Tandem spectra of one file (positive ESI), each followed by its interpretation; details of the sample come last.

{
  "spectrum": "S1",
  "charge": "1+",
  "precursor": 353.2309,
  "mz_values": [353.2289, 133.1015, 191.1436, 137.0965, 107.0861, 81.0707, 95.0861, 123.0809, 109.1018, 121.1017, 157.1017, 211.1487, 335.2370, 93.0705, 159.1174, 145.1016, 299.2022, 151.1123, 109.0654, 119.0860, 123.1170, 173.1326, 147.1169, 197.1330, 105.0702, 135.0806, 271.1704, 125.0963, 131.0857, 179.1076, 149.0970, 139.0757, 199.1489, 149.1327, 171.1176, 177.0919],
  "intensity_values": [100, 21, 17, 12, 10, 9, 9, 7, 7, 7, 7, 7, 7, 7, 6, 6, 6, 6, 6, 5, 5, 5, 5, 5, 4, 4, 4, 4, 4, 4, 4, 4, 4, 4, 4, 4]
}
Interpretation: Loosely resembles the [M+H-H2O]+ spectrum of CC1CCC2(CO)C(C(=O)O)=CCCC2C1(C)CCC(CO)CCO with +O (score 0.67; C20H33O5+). Ranked ion formulas (unconfirmed): C20H33O5+ 0.20. Small ions: 173.1326 C13H17+, 171.1176 C13H15+, 159.1174 C12H15+, 157.1017 C12H13+, 149.1327 C11H17+, 149.0970 C10H13O+, 147.1169 C11H15+, 145.1016 C11H13+, 133.1015 C10H13+, 131.0857 C10H11+, 123.1170 C9H15+, 121.1017 C9H13+, 119.0860 C9H11+, 109.1018 C8H13+, 107.0861 C8H11+, 105.0702 C8H9+, 95.0861 C7H11+, 93.0705 C7H9+, 81.0707 C6H9+. tR 12.9 min.

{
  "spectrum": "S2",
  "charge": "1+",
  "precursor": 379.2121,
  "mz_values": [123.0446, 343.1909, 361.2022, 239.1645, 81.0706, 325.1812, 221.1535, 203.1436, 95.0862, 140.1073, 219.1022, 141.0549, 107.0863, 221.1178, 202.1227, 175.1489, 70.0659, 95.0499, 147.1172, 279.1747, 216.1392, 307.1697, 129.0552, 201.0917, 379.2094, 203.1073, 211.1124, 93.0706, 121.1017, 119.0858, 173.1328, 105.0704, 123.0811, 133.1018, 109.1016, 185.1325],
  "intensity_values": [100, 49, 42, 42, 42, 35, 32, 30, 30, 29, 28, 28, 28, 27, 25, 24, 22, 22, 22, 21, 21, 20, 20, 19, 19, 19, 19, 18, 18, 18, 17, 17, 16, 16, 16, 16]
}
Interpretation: Losses from the precursor: H2O to 361.2022, 2 H2O to 343.1909, 3 H2O to 325.1812. Small ions: 173.1328 C13H17+, 147.1172 C11H15+, 133.1018 C10H13+, 123.0811 C8H11O+, 121.1017 C9H13+, 119.0858 C9H11+, 109.1016 C8H13+, 107.0863 C8H11+, 105.0704 C8H9+, 95.0862 C7H11+, 95.0499 C6H7O+, 93.0706 C7H9+, 81.0706 C6H9+, 70.0659 C4H8N+. tR 13.0 min.

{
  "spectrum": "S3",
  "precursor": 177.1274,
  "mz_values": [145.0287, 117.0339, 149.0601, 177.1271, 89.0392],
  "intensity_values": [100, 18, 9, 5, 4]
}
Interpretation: Tentative composition C12H17O+. A better scan would help confirm this. Some main peaks are unassigned, so the spectrum may be mixed. tR 13.1 min.

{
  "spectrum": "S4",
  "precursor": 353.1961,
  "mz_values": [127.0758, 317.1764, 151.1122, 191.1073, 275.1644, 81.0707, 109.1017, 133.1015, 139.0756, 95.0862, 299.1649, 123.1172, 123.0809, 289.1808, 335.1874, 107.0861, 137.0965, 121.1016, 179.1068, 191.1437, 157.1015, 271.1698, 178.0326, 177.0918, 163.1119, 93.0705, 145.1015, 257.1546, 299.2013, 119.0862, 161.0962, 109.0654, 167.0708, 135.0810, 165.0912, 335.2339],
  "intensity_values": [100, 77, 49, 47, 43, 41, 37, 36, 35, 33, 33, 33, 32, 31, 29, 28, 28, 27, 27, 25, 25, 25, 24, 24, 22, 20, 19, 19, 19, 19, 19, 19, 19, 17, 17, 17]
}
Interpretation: Tentative composition C17H30NaO6+. Another ion of the same compound would help confirm this. Confidence 0.76. tR 13.1 min.
Peaks: 81.0707 = C6H9+; 93.0705 = C7H9+; 95.0862 = C7H11+; 107.0861 = C8H11+; 109.0654 = C7H9O+; 109.1017 = C8H13+; 119.0862 = C9H11+; 121.1016 = C9H13+; 123.0809 = C8H11O+; 123.1172 = C9H15+; 127.0758 = C7H11O2+; 133.1015 = C10H13+; 135.0810 = C9H11O+; 137.0965 = C9H13O+; 139.0756 = C8H11O2+; 145.1015 = C11H13+; 151.1122 = C10H15O+; 157.1015 = C12H13+; 161.0962 = C11H13O+; 163.1119 = C11H15O+; 165.0912 = C10H13O2+; 167.0708 = C9H11O3+; 177.0918 = C11H13O2+; 179.1068 = C11H15O2+; 191.1073 = C12H15O2+; 191.1437 = C13H19O+; 257.1546 = C17H21O2+ loss of H9NaO4

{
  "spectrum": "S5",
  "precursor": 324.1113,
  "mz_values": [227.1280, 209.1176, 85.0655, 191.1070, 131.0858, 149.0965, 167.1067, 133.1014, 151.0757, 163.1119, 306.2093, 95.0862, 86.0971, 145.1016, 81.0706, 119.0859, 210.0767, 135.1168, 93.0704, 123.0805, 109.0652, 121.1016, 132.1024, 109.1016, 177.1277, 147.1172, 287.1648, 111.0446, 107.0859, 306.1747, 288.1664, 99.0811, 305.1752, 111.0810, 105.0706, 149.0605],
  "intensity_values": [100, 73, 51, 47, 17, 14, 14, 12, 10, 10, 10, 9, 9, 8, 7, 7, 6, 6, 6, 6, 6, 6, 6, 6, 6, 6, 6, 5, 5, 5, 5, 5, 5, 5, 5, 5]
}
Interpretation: Ranked ion formulas (unconfirmed): C15H19ClN3O3+ 0.21. Small ions: 147.1172 C11H15+, 145.1016 C11H13+, 135.1168 C10H15+, 133.1014 C10H13+, 131.0858 C10H11+, 121.1016 C9H13+, 119.0859 C9H11+, 109.1016 C8H13+, 107.0859 C8H11+, 95.0862 C7H11+, 93.0704 C7H9+, 86.0971 C5H12N+, 85.0655 C5H9O+, 81.0706 C6H9+. tR 13.1 min.

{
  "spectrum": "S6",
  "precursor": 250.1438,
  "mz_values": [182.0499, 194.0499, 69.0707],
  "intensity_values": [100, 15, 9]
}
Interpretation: Composition C14H20NO3+; not identified further. A better scan would help confirm this. Some main peaks are unassigned, so the spectrum may be mixed. tR 13.1 min.

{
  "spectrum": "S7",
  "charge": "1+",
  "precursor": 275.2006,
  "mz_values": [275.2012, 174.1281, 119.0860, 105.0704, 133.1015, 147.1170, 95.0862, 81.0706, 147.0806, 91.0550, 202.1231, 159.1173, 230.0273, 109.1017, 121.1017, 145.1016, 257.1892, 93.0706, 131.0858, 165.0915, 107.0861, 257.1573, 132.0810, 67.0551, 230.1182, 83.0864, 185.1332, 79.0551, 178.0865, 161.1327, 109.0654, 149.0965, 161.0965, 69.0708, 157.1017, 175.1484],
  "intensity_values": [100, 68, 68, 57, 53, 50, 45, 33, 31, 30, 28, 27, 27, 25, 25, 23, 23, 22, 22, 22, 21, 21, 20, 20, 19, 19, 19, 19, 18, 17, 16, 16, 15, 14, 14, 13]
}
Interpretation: Composition C18H27O2+; not identified further. Class: Fatty Acyls. Confidence 1.00. tR 13.2 min.
Peaks: 67.0551 = C5H7+; 69.0708 = C5H9+; 79.0551 = C6H7+; 81.0706 = C6H9+; 83.0864 = C6H11+; 91.0550 = C7H7+; 93.0706 = C7H9+; 95.0862 = C7H11+; 105.0704 = C8H9+; 107.0861 = C8H11+; 109.0654 = C7H9O+; 109.1017 = C8H13+; 119.0860 = C9H11+; 121.1017 = C9H13+; 131.0858 = C10H11+; 133.1015 = C10H13+; 145.1016 = C11H13+; 147.0806 = C10H11O+; 147.1170 = C11H15+; 149.0965 = C10H13O+; 157.1017 = C12H13+; 159.1173 = C12H15+; 161.0965 = C11H13O+; 161.1327 = C12H17+; 165.0915 = C10H13O2+; 175.1484 = C13H19+; 185.1332 = C14H17+ loss of C4H10O2; 275.2012 = C18H27O2+ precursor

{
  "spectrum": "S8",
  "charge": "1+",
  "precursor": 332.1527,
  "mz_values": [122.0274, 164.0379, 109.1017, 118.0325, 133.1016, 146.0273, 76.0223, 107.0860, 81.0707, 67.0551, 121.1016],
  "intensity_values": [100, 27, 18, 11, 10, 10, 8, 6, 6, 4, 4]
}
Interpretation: C15H26NO5S+; most likely C15H25NO5S as [M+H]+. No structure assigned. Class: Carboxylic acids and derivatives. Confidence 0.89. tR 13.2 min.
Peaks: 67.0551 = C5H7+; 76.0223 = C2H6NS+; 81.0707 = C6H9+; 107.0860 = C8H11+; 109.1017 = C8H13+; 118.0325 = C4H8NOS+; 121.1016 = C9H13+; 122.0274 = C3H8NO2S+; 133.1016 = C10H13+; 146.0273 = C5H8NO2S+; 164.0379 = C5H10NO3S+

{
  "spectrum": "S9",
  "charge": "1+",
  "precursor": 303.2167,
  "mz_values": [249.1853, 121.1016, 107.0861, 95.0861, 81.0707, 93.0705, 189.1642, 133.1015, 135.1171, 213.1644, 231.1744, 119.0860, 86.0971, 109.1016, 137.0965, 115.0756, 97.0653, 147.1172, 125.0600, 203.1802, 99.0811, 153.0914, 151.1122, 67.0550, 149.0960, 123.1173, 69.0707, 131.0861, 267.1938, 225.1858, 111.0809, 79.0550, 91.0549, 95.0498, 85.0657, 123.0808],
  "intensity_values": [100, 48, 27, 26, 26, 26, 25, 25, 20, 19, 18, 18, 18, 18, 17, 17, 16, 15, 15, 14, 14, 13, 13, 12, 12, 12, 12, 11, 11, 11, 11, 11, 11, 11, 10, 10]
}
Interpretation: Losses from the precursor: 3 H2O to 249.1853. Small ions: 123.1173 C9H15+, 109.1016 C8H13+, 99.0811 C6H11O+, 95.0861 C7H11+, 95.0498 C6H7O+, 93.0705 C7H9+, 91.0549 C7H7+, 86.0971 C5H12N+, 85.0657 C5H9O+, 81.0707 C6H9+, 79.0550 C6H7+, 69.0707 C5H9+, 67.0550 C5H7+. tR 13.2 min.

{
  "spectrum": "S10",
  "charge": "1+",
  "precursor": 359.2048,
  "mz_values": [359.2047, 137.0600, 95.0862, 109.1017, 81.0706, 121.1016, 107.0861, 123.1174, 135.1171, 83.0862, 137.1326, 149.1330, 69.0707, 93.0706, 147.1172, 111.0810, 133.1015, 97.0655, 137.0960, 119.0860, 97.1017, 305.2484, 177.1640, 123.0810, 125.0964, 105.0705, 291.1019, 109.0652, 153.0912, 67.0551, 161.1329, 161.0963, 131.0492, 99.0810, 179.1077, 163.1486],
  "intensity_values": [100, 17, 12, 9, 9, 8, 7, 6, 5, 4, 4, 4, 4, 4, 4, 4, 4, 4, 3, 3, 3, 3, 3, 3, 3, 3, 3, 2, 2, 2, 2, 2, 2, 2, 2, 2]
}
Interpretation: Tentatively Salirasib, CC(C)=CCCC(C)=CCCC(C)=CCSc1ccccc1C(=O)O (C22H30O2S, [M+H]+). Class: Prenol lipids. Confidence 0.58. tR 13.2 min.
Peaks: 67.0551 = C5H7+; 69.0707 = C5H9+; 81.0706 = C6H9+; 83.0862 = C6H11+; 93.0706 = C7H9+; 95.0862 = C7H11+; 97.0655 = C6H9O+; 97.1017 = C7H13+; 99.0810 = C6H11O+; 105.0705 = C8H9+; 107.0861 = C8H11+; 109.0652 = C7H9O+; 109.1017 = C8H13+; 111.0810 = C7H11O+; 119.0860 = C9H11+; 121.1016 = C9H13+; 123.0810 = C8H11O+; 123.1174 = C9H15+; 125.0964 = C8H13O+; 131.0492 = C9H7O+; 133.1015 = C10H13+; 135.1171 = C10H15+; 137.0600 = C8H9O2+; 137.0960 = C9H13O+; 137.1326 = C10H17+; 147.1172 = C11H15+; 149.1330 = C11H17+; 153.0912 = C9H13O2+; 161.0963 = C11H13O+; 161.1329 = C12H17+; 163.1486 = C12H19+; 177.1640 = C13H21+; 179.1077 = C11H15O2+; 359.2047 = C22H31O2S+ precursor
Ranked candidates for C22H30O2S [M+H]+: Salirasib, CC(C)=CCCC(C)=CCCC(C)=CCSc1ccccc1C(=O)O (0.58); CC(C)=CCCC(C)=CCCC(C)=CCSc1ccc(C(=O)O)cc1 (0.03); other (0.39)

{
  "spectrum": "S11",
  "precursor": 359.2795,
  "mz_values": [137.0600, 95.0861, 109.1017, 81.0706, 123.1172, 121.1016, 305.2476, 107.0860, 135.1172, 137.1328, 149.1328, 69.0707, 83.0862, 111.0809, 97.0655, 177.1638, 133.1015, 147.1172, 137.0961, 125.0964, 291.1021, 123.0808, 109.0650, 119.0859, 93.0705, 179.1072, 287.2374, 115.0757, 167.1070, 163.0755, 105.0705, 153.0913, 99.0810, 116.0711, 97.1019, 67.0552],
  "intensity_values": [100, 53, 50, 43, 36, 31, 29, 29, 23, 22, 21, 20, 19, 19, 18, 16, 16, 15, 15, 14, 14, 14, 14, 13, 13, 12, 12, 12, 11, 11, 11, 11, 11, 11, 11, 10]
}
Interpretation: C20H39O5+; most likely C20H38O5 as [M+H]+. No structure assigned. Confidence 0.88. tR 13.2 min.
Peaks: 67.0552 = C5H7+; 69.0707 = C5H9+; 81.0706 = C6H9+; 83.0862 = C6H11+; 93.0705 = C7H9+; 95.0861 = C7H11+; 97.0655 = C6H9O+; 97.1019 = C7H13+; 99.0810 = C6H11O+; 105.0705 = C8H9+; 107.0860 = C8H11+; 109.0650 = C7H9O+; 109.1017 = C8H13+; 111.0809 = C7H11O+; 115.0757 = C6H11O2+; 119.0859 = C9H11+; 121.1016 = C9H13+; 123.0808 = C8H11O+; 123.1172 = C9H15+; 125.0964 = C8H13O+; 133.1015 = C10H13+; 135.1172 = C10H15+; 137.0600 = C8H9O2+; 137.0961 = C9H13O+; 137.1328 = C10H17+; 147.1172 = C11H15+; 149.1328 = C11H17+; 153.0913 = C9H13O2+; 163.0755 = C10H11O2+; 167.1070 = C10H15O2+; 177.1638 = C13H21+; 179.1072 = C11H15O2+; 287.2374 = C20H31O+ loss of H8O4; 305.2476 = C20H33O2+ loss of 3 H2O

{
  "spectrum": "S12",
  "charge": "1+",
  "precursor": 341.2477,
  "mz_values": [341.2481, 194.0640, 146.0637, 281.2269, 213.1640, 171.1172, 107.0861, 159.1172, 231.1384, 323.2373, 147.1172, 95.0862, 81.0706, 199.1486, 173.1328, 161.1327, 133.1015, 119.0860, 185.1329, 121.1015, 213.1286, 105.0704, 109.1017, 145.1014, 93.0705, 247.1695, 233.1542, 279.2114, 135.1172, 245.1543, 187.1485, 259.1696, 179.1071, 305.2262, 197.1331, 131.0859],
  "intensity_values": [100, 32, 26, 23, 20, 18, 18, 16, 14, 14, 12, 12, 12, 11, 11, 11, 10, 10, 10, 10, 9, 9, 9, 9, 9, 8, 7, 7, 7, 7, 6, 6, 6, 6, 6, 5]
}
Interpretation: Composition C23H33O2+; not identified further. Class: Steroids and steroid derivatives. Confidence 1.00. tR 13.3 min.
Peaks: 81.0706 = C6H9+; 93.0705 = C7H9+; 95.0862 = C7H11+; 105.0704 = C8H9+; 107.0861 = C8H11+; 109.1017 = C8H13+; 119.0860 = C9H11+; 121.1015 = C9H13+; 131.0859 = C10H11+; 133.1015 = C10H13+; 135.1172 = C10H15+; 145.1014 = C11H13+; 147.1172 = C11H15+; 159.1172 = C12H15+; 161.1327 = C12H17+; 171.1172 = C13H15+; 173.1328 = C13H17+; 179.1071 = C11H15O2+; 185.1329 = C14H17+; 187.1485 = C14H19+; 197.1331 = C15H17+; 199.1486 = C15H19+; 213.1286 = C15H17O+; 213.1640 = C16H21+; 231.1384 = C15H19O2+; 233.1542 = C15H21O2+; 245.1543 = C16H21O2+ loss of C7H12; 247.1695 = C16H23O2+ loss of C7H10; 259.1696 = C17H23O2+ loss of C6H10; 279.2114 = C21H27+ loss of C2H6O2; 281.2269 = C21H29+ loss of C2H4O2; 305.2262 = C23H29+ loss of 2 H2O; 323.2373 = C23H31O+ loss of H2O; 341.2481 = C23H33O2+ precursor

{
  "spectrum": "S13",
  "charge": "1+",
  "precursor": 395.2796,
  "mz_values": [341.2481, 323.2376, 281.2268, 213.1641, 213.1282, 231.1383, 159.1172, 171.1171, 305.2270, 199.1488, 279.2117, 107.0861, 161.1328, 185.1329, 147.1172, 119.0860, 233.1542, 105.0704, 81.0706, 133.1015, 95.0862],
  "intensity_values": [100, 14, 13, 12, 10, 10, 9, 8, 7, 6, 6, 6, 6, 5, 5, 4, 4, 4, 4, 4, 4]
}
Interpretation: [M+H]+ of C23H38O5; probably Norcholic acid, CC(CC(=O)O)C1CCC2C3C(O)CC4CC(O)CCC4(C)C3CC(O)C12C or a near isomer. Class: Steroids and steroid derivatives. Confidence 0.78. tR 13.3 min.
Peaks: 81.0706 = C6H9+; 95.0862 = C7H11+; 105.0704 = C8H9+; 107.0861 = C8H11+; 119.0860 = C9H11+; 133.1015 = C10H13+; 147.1172 = C11H15+; 159.1172 = C12H15+; 161.1328 = C12H17+; 171.1171 = C13H15+; 185.1329 = C14H17+; 199.1488 = C15H19+; 213.1282 = C15H17O+; 213.1641 = C16H21+; 233.1542 = C15H21O2+; 279.2117 = C21H27+; 281.2268 = C21H29+; 305.2270 = C23H29+ loss of H10O5; 323.2376 = C23H31O+ loss of H8O4; 341.2481 = C23H33O2+ loss of 3 H2O
Ranked candidates for C23H38O5 [M+H]+: Norcholic acid, CC(CC(=O)O)C1CCC2C3C(O)CC4CC(O)CCC4(C)C3CC(O)C12C (0.11); Noravicholic acid, CC(CC(=O)O)C1C(O)CC2C3C(O)CC4CC(O)CCC4(C)C3CCC21C (0.08); other (0.81)

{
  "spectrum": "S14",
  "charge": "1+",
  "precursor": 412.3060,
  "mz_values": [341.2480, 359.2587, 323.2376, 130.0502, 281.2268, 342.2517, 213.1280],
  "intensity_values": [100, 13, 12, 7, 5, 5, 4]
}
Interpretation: Tentatively Norcholic acid, CC(CC(=O)O)C1CCC2C3C(O)CC4CC(O)CCC4(C)C3CC(O)C12C (C23H38O5, [M+NH4]+). Class: Steroids and steroid derivatives. Confidence 0.53. tR 13.3 min.
Peaks: 213.1280 = C15H17O+; 281.2268 = C21H29+; 323.2376 = C23H31O+ loss of H11NO4; 341.2480 = C23H33O2+ loss of H9NO3; 359.2587 = C23H35O3+ loss of 2 H2O + NH3
Ranked candidates for C23H38O5 [M+NH4]+: Norcholic acid, CC(CC(=O)O)C1CCC2C3C(O)CC4CC(O)CCC4(C)C3CC(O)C12C (0.53); CC(CCC(=O)O)C1CCC2C1C(O)CC1C2C(O)CC2CC(O)CCC21C (0.08); CC(CCC(=O)O)C1CCC2C3C(O)CC4CC(O)CCC4C3CC(O)C12C (0.05); Noravicholic acid, CC(CC(=O)O)C1C(O)CC2C3C(O)CC4CC(O)CCC4(C)C3CCC21C (0.04); CC(CCC(=O)O)C1C(O)CC2C1CCC1C2C(O)CC2CC(O)CCC21C (0.04); other (0.26)

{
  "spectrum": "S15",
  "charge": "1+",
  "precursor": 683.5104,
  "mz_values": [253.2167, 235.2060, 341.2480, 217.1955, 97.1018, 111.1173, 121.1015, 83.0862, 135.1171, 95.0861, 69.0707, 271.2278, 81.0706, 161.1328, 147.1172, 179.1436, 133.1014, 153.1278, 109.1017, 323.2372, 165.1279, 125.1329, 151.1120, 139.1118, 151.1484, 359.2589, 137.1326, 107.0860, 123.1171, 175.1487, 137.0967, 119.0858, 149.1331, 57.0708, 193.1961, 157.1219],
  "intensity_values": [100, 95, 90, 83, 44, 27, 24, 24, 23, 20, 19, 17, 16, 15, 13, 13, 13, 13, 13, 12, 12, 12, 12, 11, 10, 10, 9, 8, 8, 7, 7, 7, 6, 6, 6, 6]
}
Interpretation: Ranked ion formulas (unconfirmed): C39H71O9+ 0.71. The first would be C39H70O9 as [M+H]+. Assuming C39H71O9+: peaks explained: 359.2589 C23H35O3+, 341.2480 C23H33O2+, 323.2372 C23H31O+, 271.2278 C16H31O3+, 253.2167 C16H29O2+, 235.2060 C16H27O+, 217.1955 C16H25+, 193.1961 C14H25+, 179.1436 C12H19O+, 175.1487 C13H19+, 165.1279 C11H17O+, 161.1328 C12H17+, 153.1278 C10H17O+, 151.1484 C11H19+, 151.1120 C10H15O+, 149.1331 C11H17+, 147.1172 C11H15+, 139.1118 C9H15O+, 137.1326 C10H17+, 137.0967 C9H13O+, 135.1171 C10H15+, 133.1014 C10H13+, 125.1329 C9H17+, 123.1171 C9H15+, 121.1015 C9H13+, 119.0858 C9H11+, 111.1173 C8H15+, 109.1017 C8H13+, 107.0860 C8H11+, 97.1018 C7H13+, 95.0861 C7H11+, 83.0862 C6H11+, 81.0706 C6H9+, 69.0707 C5H9+, 57.0708 C4H9+. tR 13.3 min.

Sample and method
Organism: Mus musculus
MS platform: Q-Exactive
Study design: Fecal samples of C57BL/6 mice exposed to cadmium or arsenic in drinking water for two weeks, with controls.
Material: feces
Method: nanoLC Q-Exactive positive DDA
Medium: drinking water
Strain: C57BL/6
Time: 2 weeks exposure
Project: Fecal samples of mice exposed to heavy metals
